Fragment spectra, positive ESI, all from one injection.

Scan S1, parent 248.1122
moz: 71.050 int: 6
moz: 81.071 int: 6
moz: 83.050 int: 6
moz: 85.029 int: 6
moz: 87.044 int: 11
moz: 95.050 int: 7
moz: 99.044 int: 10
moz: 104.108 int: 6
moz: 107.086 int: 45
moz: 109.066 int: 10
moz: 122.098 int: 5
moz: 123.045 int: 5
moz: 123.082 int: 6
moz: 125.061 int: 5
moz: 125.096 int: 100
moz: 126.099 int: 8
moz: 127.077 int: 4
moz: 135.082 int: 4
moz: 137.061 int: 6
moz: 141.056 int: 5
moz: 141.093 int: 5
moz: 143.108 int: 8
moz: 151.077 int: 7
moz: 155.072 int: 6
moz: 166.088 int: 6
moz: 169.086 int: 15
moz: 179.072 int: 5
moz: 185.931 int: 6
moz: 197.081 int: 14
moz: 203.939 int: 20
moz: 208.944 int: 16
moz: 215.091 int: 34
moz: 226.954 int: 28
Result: Tentative formulas, best first: C10H18NO6+, score 0.39. Small ions: 122.098 C8H12N+, 109.066 C7H9O+, 107.086 C8H11+, 104.108 C5H14NO+, 95.050 C6H7O+, 87.044 C4H7O2+, 85.029 C4H5O2+, 81.071 C6H9+, 71.050 C4H7O+. It comes off at 0.5 min.

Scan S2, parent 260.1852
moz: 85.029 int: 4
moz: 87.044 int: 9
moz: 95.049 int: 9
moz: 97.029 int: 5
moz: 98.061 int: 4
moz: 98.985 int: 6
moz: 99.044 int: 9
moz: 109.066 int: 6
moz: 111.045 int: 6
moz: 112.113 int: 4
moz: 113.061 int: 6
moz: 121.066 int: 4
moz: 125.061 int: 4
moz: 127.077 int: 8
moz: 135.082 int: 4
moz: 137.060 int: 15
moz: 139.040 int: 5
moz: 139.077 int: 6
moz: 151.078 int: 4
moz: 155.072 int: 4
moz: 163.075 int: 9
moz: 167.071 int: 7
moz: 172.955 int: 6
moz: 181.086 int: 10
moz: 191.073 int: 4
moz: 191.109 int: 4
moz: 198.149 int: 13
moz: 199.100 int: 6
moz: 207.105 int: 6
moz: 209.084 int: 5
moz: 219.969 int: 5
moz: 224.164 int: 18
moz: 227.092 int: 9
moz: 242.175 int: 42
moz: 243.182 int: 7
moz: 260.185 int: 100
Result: Best ion formula, uncertain: C13H26NO4+. It comes off at 0.6 min.
Peak formulas, by exact mass: m/z 85.029 C4H5O2+ loss of C9H21NO2; m/z 87.044 C4H7O2+ loss of C9H19NO2; m/z 95.049 C6H7O+ loss of C7H19NO3; m/z 97.029 C5H5O2+ loss of C8H21NO2; m/z 98.061 C5H8NO+ loss of C8H18O3; m/z 99.044 C5H7O2+ loss of C8H19NO2; m/z 109.066 C7H9O+ loss of C6H17NO3; m/z 111.045 C6H7O2+ loss of C7H19NO2; m/z 112.113 C7H14N+ loss of C6H12O4; m/z 113.061 C6H9O2+ loss of C7H17NO2; m/z 121.066 C8H9O+ loss of C5H17NO3; m/z 137.060 C8H9O2+ loss of C5H17NO2; m/z 198.149 C11H20NO2+ loss of C2H6O2; m/z 224.164 C13H22NO2+ loss of 2 H2O; m/z 242.175 C13H24NO3+ loss of H2O; m/z 260.185 C13H26NO4+ (precursor)

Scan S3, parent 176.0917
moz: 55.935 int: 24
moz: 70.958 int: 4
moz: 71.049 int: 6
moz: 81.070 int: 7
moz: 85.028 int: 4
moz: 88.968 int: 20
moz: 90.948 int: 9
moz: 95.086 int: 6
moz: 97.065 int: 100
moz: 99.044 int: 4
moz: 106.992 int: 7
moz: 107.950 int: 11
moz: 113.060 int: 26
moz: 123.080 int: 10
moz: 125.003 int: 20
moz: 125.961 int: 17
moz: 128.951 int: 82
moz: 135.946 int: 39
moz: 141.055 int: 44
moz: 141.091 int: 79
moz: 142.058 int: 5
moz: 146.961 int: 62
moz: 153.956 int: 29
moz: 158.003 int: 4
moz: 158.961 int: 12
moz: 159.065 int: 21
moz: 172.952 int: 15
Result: Composition C7H14NO4+; not identified further. Some main peaks are unassigned, so the spectrum may be mixed. It comes off at 0.6 min.

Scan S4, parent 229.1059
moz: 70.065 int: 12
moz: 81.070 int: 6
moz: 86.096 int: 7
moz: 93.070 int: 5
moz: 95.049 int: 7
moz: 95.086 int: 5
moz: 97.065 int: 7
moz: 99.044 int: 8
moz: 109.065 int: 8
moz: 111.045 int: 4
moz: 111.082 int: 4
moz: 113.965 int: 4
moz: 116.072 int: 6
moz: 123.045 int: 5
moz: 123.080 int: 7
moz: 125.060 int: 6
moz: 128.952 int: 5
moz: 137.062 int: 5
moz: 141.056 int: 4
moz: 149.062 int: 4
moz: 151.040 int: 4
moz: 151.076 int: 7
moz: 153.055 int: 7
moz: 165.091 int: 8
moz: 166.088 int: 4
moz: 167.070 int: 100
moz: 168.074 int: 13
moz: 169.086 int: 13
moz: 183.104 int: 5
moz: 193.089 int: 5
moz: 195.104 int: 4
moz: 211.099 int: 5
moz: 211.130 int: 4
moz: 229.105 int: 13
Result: Precursor loses C2H4O2 to 169.086. Small ions: 95.086 C7H11+, 93.070 C7H9+, 86.096 C5H12N+, 81.070 C6H9+, 70.065 C4H8N+. It comes off at 0.6 min.

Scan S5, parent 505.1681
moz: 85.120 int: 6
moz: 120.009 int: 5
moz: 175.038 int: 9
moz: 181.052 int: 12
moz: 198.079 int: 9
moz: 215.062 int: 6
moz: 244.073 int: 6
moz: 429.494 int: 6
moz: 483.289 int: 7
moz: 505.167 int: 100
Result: Composition C23H30NaO11+; not identified further. Another ion of the same compound would help confirm this. It comes off at 0.6 min.

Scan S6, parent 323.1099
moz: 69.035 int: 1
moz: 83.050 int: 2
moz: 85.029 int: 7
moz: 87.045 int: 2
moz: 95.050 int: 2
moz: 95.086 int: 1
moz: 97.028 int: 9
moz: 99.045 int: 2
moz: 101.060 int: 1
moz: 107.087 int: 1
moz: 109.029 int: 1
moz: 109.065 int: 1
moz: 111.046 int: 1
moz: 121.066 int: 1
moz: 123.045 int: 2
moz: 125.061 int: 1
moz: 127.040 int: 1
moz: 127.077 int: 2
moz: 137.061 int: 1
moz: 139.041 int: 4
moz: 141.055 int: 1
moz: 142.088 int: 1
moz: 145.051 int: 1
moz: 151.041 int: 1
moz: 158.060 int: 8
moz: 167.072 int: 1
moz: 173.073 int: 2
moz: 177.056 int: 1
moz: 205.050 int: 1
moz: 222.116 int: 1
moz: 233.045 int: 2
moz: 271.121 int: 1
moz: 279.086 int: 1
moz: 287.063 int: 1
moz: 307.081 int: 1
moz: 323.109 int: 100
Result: [M+Na]+ of C14H20O7; probably Salidroside, OCC1OC(OCCc2ccc(O)cc2)C(O)C(O)C1O or a near isomer. Another ion of the same compound would help confirm this. It comes off at 0.6 min.
Peak formulas, by exact mass: m/z 69.035 C4H5O+; m/z 83.050 C5H7O+; m/z 85.029 C4H5O2+; m/z 87.045 C4H7O2+; m/z 95.050 C6H7O+; m/z 95.086 C7H11+; m/z 97.028 C5H5O2+; m/z 99.045 C5H7O2+; m/z 101.060 C5H9O2+; m/z 107.087 C8H11+; m/z 109.029 C6H5O2+; m/z 109.065 C7H9O+; m/z 121.066 C8H9O+; m/z 123.045 C7H7O2+; m/z 127.040 C6H7O3+ loss of C8H13NaO4; m/z 127.077 C7H11O2+ loss of C7H9NaO5; m/z 141.055 C7H9O3+ loss of C7H11NaO4; m/z 167.072 C9H11O3+ loss of C5H9NaO4; m/z 205.050 C11H9O4+ loss of C3H11NaO3; m/z 307.081 C13H16NaO7+ loss of CH4; m/z 323.109 C14H20NaO7+ (precursor)

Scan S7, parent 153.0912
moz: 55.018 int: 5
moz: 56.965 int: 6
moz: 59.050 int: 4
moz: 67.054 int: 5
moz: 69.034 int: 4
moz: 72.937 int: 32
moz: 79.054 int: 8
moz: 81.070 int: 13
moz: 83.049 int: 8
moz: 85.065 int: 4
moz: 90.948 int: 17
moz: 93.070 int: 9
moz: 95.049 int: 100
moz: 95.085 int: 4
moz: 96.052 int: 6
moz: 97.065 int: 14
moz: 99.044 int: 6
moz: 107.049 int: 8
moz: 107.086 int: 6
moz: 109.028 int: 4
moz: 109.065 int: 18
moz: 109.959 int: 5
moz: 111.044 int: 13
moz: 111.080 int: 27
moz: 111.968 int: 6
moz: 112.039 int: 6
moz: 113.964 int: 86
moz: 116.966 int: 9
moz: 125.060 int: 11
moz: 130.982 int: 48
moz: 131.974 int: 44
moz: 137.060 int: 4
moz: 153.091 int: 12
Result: Composition C9H13O2+; not identified further. Some main peaks are unassigned, so the spectrum may be mixed. It comes off at 0.5 min.

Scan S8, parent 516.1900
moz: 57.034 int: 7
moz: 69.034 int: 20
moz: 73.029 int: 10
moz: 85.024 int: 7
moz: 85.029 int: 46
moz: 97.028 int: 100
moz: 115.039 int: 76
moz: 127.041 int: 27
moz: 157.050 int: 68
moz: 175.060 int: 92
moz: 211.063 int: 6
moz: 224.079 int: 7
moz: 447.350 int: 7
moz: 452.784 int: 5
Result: Best ion formula, uncertain: C19H34NO15+. It comes off at 0.5 min.
Peak formulas, by exact mass: m/z 57.034 C3H5O+; m/z 69.034 C4H5O+; m/z 73.029 C3H5O2+; m/z 85.029 C4H5O2+; m/z 97.028 C5H5O2+; m/z 115.039 C5H7O3+; m/z 157.050 C7H9O4+; m/z 175.060 C7H11O5+

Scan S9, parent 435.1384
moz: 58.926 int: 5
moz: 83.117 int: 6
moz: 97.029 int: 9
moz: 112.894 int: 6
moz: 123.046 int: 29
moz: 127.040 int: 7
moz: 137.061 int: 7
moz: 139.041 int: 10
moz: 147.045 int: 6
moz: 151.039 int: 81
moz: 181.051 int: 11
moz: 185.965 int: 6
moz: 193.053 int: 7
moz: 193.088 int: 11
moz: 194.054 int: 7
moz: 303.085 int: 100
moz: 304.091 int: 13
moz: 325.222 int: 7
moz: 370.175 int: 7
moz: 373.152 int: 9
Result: Best ion formula, uncertain: C18H24N2NaO9+. Another ion of the same compound would help confirm this. It comes off at 0.6 min.
Peak formulas, by exact mass: m/z 97.029 C5H5O2+; m/z 127.040 C6H7O3+; m/z 151.039 C8H7O3+; m/z 181.051 C9H9O4+; m/z 185.965 C3HNNaO7+

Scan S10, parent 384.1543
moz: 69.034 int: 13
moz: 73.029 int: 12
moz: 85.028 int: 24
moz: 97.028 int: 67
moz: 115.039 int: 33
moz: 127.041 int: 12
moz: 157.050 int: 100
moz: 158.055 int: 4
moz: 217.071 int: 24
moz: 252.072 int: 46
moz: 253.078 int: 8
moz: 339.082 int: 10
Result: Tentative formulas, best first: C20H22N3O5+, score 0.58. The first would be C20H21N3O5 as [M+H]+. Under C20H22N3O5+: assigned ions: 157.050 C7H9O4+, 115.039 C5H7O3+, 97.028 C5H5O2+, 85.028 C4H5O2+, 73.029 C3H5O2+, 69.034 C4H5O+. It comes off at 0.5 min.

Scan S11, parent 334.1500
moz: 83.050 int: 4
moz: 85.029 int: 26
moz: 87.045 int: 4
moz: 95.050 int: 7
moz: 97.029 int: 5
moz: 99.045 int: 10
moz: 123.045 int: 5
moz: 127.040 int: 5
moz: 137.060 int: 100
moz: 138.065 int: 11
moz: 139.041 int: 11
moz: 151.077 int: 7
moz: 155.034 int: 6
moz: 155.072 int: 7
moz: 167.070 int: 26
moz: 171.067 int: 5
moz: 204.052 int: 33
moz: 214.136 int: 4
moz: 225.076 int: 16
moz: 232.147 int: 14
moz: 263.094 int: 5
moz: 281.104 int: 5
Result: Composition C14H24NO8+; not identified further. This scan alone may not settle the call. It comes off at 0.5 min.
Peak formulas, by exact mass: m/z 83.050 C5H7O+; m/z 85.029 C4H5O2+; m/z 87.045 C4H7O2+; m/z 95.050 C6H7O+; m/z 97.029 C5H5O2+; m/z 99.045 C5H7O2+; m/z 123.045 C7H7O2+; m/z 127.040 C6H7O3+; m/z 137.060 C8H9O2+ loss of C6H15NO6; m/z 155.034 C7H7O4+ loss of C7H17NO4; m/z 167.070 C9H11O3+ loss of C5H13NO5; m/z 171.067 C8H11O4+ loss of C6H13NO4; m/z 204.052 C7H10NO6+ loss of C7H14O2; m/z 225.076 C11H13O5+ loss of C3H11NO3; m/z 281.104 C14H17O6+ loss of 2 H2O + NH3

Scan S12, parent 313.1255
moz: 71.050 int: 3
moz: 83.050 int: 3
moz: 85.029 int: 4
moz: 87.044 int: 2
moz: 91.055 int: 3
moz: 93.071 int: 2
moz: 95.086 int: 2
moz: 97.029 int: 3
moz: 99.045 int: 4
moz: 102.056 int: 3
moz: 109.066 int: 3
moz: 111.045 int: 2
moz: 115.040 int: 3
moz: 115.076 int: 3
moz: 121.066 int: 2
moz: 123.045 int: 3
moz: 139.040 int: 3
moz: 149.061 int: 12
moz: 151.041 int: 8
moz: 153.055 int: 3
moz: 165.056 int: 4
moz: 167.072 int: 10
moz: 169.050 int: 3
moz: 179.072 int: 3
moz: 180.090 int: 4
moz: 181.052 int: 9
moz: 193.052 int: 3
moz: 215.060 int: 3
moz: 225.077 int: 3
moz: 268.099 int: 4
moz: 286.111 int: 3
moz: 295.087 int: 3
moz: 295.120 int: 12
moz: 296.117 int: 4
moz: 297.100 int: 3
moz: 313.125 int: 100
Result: Small ions: 123.045 C7H7O2+, 121.066 C8H9O+, 109.066 C7H9O+, 102.056 C4H8NO2+, 95.086 C7H11+, 93.071 C7H9+, 91.055 C7H7+, 87.044 C4H7O2+, 85.029 C4H5O2+. Often a marker: 91.055 (benzyl or tropylium); isomers are possible. It comes off at 0.6 min.

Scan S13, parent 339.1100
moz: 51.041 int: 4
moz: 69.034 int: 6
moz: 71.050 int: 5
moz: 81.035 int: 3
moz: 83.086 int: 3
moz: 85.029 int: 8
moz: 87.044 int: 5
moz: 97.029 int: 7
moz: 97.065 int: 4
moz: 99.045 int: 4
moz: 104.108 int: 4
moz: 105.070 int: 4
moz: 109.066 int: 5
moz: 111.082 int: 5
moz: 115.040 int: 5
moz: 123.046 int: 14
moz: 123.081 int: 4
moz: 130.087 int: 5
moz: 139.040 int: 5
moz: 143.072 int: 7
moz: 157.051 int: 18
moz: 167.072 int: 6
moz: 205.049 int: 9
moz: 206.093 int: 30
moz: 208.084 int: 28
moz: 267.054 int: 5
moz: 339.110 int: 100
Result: Tentative formulas, best first: C16H20ClN2O4+, score 0.13. Small ions: 130.087 C6H12NO2+, 109.066 C7H9O+, 105.070 C8H9+, 104.108 C5H14NO+, 99.045 C5H7O2+, 97.029 C5H5O2+, 87.044 C4H7O2+, 85.029 C4H5O2+, 83.086 C6H11+, 81.035 C5H5O+. It comes off at 0.6 min.

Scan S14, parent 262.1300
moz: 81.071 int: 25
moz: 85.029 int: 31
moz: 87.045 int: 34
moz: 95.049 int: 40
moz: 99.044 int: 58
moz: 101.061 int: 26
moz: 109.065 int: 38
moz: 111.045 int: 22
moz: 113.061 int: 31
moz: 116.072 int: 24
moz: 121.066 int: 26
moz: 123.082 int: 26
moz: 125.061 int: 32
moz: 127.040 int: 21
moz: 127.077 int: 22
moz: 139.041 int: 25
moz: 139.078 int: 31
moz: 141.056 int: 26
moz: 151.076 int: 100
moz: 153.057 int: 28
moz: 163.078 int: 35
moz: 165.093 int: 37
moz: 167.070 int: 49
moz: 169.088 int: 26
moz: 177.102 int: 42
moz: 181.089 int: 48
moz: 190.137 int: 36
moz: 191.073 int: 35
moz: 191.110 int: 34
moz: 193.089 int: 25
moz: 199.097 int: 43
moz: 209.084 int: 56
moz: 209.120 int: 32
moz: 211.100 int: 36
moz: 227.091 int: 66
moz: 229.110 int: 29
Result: Best ion formula, uncertain: C11H20NO6+. This scan alone may not settle the call. It comes off at 0.6 min.
Peak formulas, by exact mass: m/z 81.071 C6H9+ loss of C5H11NO6; m/z 85.029 C4H5O2+ loss of C7H15NO4; m/z 87.045 C4H7O2+ loss of C7H13NO4; m/z 95.049 C6H7O+ loss of C5H13NO5; m/z 99.044 C5H7O2+ loss of C6H13NO4; m/z 101.061 C5H9O2+ loss of C6H11NO4; m/z 109.065 C7H9O+ loss of C4H11NO5; m/z 111.045 C6H7O2+ loss of C5H13NO4; m/z 113.061 C6H9O2+ loss of C5H11NO4; m/z 127.040 C6H7O3+ loss of C5H13NO3; m/z 127.077 C7H11O2+ loss of C4H9NO4; m/z 151.076 C9H11O2+ loss of C2H9NO4; m/z 167.070 C9H11O3+ loss of C2H9NO3; m/z 199.097 C10H15O4+ loss of CH5NO2; m/z 227.091 C11H15O5+ loss of H2O + NH3

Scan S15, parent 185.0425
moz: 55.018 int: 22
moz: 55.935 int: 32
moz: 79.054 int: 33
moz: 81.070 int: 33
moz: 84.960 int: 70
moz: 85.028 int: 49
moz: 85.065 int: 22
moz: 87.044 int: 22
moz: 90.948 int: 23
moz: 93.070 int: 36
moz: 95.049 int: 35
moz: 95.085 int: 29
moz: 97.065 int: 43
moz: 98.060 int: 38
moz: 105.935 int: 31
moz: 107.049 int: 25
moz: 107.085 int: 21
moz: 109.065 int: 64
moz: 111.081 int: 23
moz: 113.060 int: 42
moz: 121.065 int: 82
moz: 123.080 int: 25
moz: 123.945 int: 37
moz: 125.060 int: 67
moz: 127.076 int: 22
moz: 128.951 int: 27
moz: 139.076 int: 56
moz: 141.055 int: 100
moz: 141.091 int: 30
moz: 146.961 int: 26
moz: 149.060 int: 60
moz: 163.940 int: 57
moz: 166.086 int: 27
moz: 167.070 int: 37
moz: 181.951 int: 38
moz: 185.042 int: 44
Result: Small ions: 87.044 C4H7O2+, 85.028 C4H5O2+, 55.018 C3H3O+. It comes off at 0.6 min.

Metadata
Sample origin: Homo sapiens
Mass spectrometer: Q Exactive
Study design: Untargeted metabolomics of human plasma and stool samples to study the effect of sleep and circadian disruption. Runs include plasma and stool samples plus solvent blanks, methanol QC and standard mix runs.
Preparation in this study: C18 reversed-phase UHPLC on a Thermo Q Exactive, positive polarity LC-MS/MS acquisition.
Material: feces
Method: C18 RP-UHPLC, positive mode, Q Exactive
Title: ONR HumanStudy
Keywords: Sleep
